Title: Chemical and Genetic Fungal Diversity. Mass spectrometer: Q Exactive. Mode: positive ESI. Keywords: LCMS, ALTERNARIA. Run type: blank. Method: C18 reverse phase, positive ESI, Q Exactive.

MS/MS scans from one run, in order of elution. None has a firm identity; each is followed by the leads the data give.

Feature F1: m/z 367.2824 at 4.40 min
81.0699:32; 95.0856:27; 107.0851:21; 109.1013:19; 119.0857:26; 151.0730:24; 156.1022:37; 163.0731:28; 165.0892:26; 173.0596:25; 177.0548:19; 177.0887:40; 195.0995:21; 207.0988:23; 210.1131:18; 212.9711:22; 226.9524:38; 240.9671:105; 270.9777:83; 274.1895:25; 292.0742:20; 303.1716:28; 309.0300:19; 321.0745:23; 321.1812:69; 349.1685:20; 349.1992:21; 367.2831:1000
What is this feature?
Small ions: 156.1022 C8H14NO2+, 119.0857 C9H11+, 109.1013 C8H13+, 107.0851 C8H11+, 95.0856 C7H11+, 81.0699 C6H9+.

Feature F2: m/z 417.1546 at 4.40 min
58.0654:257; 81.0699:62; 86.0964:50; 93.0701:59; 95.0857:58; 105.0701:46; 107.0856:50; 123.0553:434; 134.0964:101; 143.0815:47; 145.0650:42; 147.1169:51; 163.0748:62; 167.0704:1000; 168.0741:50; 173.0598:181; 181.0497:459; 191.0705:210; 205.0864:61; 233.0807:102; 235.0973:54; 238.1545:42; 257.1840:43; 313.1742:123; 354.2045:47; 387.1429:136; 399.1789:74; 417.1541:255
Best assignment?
Best ion formula, uncertain: C22H25O8+. Confidence 0.59.
Fragment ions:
  417.1541 = C22H25O8+ precursor
  387.1429 = C21H23O7+ (loss of CH2O)
  235.0973 = C13H15O4+
  233.0807 = C13H13O4+
  205.0864 = C12H13O3+
  191.0705 = C11H11O3+
  181.0497 = C9H9O4+
  173.0598 = C11H9O2+
  167.0704 = C9H11O3+
  163.0748 = C10H11O2+
  147.1169 = C11H15+
  145.0650 = C10H9O+
  107.0856 = C8H11+
  105.0701 = C8H9+
  95.0857 = C7H11+
  93.0701 = C7H9+
  81.0699 = C6H9+
Possible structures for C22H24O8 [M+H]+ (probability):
  COc1cc(C2OCC3C(c4cc(OC)c(O)c(OC)c4)OCC23)cc(C=O)c1O, p=10%
  COc1cc(C2OCC3C(c4cc(OC)c5c(c4)OCO5)OCC23)cc(OC)c1O, p=5%
  not listed, p=85%

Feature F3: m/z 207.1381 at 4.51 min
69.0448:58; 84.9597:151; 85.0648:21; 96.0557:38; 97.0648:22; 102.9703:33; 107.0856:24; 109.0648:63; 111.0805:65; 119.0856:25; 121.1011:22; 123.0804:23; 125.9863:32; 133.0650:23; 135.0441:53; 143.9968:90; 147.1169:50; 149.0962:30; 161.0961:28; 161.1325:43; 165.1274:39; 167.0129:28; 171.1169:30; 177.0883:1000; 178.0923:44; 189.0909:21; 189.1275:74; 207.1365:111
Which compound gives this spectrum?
Composition C13H19O2+; not identified further. Much of the strong signal is not assigned to this ion.

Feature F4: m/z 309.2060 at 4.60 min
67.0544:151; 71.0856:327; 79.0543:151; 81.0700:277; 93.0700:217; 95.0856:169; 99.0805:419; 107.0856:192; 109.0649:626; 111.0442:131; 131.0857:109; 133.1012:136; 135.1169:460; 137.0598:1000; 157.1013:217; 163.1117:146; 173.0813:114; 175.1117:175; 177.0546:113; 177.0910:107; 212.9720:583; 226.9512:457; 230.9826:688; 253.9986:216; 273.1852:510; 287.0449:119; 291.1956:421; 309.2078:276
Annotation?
Best ion formula, uncertain: C18H29O4+. Confidence 0.81.
Fragment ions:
  309.2078 = C18H29O4+ precursor
  291.1956 = C18H27O3+ (loss of H2O)
  273.1852 = C18H25O2+ (loss of 2 H2O)
  177.0910 = C11H13O2+
  175.1117 = C12H15O+
  173.0813 = C8H13O4+
  163.1117 = C11H15O+
  157.1013 = C12H13+
  137.0598 = C8H9O2+
  135.1169 = C10H15+
  133.1012 = C10H13+
  131.0857 = C10H11+
  111.0442 = C6H7O2+
  109.0649 = C7H9O+
  107.0856 = C8H11+
  99.0805 = C6H11O+
  95.0856 = C7H11+
  93.0700 = C7H9+
  81.0700 = C6H9+
  79.0543 = C6H7+
  71.0856 = C5H11+
  67.0544 = C5H7+

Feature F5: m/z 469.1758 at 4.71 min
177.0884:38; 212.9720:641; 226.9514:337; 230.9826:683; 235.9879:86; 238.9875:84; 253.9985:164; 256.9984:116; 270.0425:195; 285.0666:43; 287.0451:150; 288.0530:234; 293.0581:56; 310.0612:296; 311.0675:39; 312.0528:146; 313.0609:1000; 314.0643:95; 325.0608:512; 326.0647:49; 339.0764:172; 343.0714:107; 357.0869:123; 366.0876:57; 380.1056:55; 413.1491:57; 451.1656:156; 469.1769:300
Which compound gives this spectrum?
Neutral losses: H2O to 451.1656. Formula candidates: C20H29N4O7S+ (score 0.09, explains 91%).

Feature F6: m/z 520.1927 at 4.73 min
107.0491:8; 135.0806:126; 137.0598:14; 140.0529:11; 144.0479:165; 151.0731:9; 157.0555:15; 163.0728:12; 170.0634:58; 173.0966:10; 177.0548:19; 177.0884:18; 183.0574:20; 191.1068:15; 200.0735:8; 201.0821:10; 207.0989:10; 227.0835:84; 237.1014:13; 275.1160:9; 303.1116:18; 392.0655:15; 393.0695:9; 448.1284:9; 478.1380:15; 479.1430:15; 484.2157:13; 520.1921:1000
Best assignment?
Small ions: 135.0806 C9H11O+, 107.0491 C7H7O+.

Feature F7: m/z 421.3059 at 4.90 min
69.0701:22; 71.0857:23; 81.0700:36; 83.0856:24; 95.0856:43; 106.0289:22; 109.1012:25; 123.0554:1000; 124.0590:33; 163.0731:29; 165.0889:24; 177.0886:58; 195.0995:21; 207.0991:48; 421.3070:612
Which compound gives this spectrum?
Small ions: 123.0554 C6H7N2O+. Formula candidates: C24H41N2O4+ (score 0.27, explains 70%).

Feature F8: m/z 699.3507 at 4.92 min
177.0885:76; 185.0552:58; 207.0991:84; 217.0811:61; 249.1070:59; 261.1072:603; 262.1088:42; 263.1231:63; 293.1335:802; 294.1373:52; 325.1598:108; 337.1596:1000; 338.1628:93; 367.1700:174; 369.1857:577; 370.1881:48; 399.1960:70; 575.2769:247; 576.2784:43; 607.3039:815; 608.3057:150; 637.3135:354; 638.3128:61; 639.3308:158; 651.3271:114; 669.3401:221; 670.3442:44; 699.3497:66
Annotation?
Neutral losses: CH2O to 669.3401, C2H4O2 to 639.3308.

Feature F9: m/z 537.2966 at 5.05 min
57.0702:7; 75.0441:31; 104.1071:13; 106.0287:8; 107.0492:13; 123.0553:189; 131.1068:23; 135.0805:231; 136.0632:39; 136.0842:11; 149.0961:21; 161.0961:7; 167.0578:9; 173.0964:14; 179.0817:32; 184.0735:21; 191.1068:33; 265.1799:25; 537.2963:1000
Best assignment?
Best ion formula, uncertain: C31H41N2O6+. Confidence 0.58.
Fragment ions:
  537.2963 = C31H41N2O6+ precursor
  265.1799 = C16H25O3+
  191.1068 = C12H15O2+
  179.0817 = C9H11N2O2+
  173.0964 = C12H13O+
  149.0961 = C10H13O+
  136.0632 = C7H8N2O+•
  135.0805 = C9H11O+
  131.1068 = C7H15O2+
  123.0553 = C6H7N2O+
  107.0492 = C7H7O+
  104.1071 = C5H14NO+
  75.0441 = C3H7O2+

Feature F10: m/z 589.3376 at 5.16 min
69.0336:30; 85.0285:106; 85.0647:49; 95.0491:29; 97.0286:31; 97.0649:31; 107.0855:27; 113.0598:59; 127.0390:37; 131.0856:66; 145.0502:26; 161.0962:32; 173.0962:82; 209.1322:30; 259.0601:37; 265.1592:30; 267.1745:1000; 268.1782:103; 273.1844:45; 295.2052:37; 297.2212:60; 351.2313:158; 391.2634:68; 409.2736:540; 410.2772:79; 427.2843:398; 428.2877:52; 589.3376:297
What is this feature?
Likely formula C33H48O9 ([M+H]+, ion C33H49O9+). Confidence 0.89.
Fragment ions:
  589.3376 = C33H49O9+ precursor
  427.2843 = C27H39O4+
  409.2736 = C27H37O3+
  391.2634 = C27H35O2+
  351.2313 = C24H31O2+
  297.2212 = C21H29O+
  273.1844 = C18H25O2+
  267.1745 = C19H23O+
  173.0962 = C12H13O+
  131.0856 = C10H11+
  113.0598 = C6H9O2+
  85.0647 = C5H9O+
  85.0285 = C4H5O2+

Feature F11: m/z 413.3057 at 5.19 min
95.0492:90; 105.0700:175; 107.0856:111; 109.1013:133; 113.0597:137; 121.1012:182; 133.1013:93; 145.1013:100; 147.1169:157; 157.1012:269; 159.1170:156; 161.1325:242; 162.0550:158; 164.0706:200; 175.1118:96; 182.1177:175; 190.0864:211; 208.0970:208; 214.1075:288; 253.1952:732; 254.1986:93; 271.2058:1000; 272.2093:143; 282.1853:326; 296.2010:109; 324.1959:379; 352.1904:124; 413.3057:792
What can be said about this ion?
Likely formula C27H40O3 ([M+H]+, ion C27H41O3+). Confidence 0.80.
Fragment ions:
  413.3057 = C27H41O3+ precursor
  271.2058 = C19H27O+
  253.1952 = C19H25+
  175.1118 = C12H15O+
  161.1325 = C12H17+
  159.1170 = C12H15+
  157.1012 = C12H13+
  147.1169 = C11H15+
  145.1013 = C11H13+
  133.1013 = C10H13+
  121.1012 = C9H13+
  113.0597 = C6H9O2+
  109.1013 = C8H13+
  107.0856 = C8H11+
  105.0700 = C8H9+
  95.0492 = C6H7O+
Possible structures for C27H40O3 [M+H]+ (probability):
  Episceptrumgenin, C=C1CCC2(OC1)OC1CC3C4CC=C5CC(O)CCC5(C)C4CCC3(C)C1C2C, p=16%
  C=C1CCC2(OC1)OC1CC3C4CC=C5CCCC(O)C5(C)C4CCC3(C)C1C2C, p=11%
  not listed, p=73%

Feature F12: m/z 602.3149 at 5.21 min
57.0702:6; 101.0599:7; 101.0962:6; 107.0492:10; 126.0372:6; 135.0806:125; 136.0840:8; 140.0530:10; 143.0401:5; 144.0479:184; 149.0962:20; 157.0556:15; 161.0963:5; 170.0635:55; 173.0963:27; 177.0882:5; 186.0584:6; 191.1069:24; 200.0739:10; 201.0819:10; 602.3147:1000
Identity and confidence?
Small ions: 149.0962 C10H13O+, 135.0806 C9H11O+, 107.0492 C7H7O+. Formula candidates: C33H48NO7S+ (score 0.10, explains 94%).

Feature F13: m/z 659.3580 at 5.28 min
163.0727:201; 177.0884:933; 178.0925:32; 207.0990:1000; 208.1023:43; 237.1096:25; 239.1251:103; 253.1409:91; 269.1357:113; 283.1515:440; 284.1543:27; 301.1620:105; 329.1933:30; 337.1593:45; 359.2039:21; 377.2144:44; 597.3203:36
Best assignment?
Formula candidates: C35H56NaO8S+ (score 0.09, explains 94%).

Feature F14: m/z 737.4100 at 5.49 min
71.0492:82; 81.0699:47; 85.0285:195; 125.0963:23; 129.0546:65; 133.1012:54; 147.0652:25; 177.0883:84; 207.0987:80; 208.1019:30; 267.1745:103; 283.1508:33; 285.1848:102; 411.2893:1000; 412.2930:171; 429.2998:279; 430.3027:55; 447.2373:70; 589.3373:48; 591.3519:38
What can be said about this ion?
Best ion formula, uncertain: C39H61O13+. A better scan would help confirm this. Confidence 0.84.
Fragment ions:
  589.3373 = C33H49O9+
  447.2373 = C25H35O7+
  429.2998 = C27H41O4+
  411.2893 = C27H39O3+
  285.1848 = C19H25O2+
  267.1745 = C19H23O+
  133.1012 = C10H13+
  129.0546 = C6H9O3+
  85.0285 = C4H5O2+
  81.0699 = C6H9+
  71.0492 = C4H7O+

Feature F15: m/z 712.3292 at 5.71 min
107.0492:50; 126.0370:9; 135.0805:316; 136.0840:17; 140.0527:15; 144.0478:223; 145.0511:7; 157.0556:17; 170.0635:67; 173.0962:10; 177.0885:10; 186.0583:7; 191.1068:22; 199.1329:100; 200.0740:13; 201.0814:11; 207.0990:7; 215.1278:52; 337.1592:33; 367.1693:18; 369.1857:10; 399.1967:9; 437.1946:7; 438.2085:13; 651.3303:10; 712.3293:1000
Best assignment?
Small ions: 135.0805 C9H11O+, 107.0492 C7H7O+.

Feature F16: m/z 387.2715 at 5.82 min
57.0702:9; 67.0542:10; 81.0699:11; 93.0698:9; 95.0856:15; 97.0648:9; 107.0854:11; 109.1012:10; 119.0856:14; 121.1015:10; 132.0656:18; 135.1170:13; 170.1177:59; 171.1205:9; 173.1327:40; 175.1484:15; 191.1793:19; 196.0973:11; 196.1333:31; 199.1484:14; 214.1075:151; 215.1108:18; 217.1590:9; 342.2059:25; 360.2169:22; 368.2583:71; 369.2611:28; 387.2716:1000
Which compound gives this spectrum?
Likely formula C24H35NO3 ([M+H]+, ion C24H36NO3+). What was isolated is the M+1 isotope of that ion. Confidence 0.81.

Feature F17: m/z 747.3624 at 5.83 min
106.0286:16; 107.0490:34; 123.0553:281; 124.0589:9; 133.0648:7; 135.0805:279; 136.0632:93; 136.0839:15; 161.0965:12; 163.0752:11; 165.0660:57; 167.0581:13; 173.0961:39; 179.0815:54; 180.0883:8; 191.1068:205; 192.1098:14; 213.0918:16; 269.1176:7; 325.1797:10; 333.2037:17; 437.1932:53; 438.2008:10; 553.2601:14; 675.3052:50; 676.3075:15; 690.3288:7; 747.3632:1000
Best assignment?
Small ions: 135.0805 C9H11O+, 123.0553 C6H7N2O+, 107.0490 C7H7O+.

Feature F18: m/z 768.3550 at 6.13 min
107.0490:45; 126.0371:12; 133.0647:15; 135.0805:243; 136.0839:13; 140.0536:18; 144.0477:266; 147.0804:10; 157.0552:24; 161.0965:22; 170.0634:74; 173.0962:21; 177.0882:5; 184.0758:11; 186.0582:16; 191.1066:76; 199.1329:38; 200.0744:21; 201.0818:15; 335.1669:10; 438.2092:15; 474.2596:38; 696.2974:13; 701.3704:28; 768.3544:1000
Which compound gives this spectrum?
Small ions: 135.0805 C9H11O+, 107.0490 C7H7O+.

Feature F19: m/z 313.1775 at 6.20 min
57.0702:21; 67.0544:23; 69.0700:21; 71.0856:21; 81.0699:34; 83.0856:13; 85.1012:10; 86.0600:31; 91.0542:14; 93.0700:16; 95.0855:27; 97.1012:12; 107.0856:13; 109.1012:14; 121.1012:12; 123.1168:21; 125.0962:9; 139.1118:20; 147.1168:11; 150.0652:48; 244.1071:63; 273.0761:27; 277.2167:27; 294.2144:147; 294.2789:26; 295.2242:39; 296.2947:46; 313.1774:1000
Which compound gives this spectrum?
Likely formula C18H26O3 ([M+Na]+, ion C18H26NaO3+).
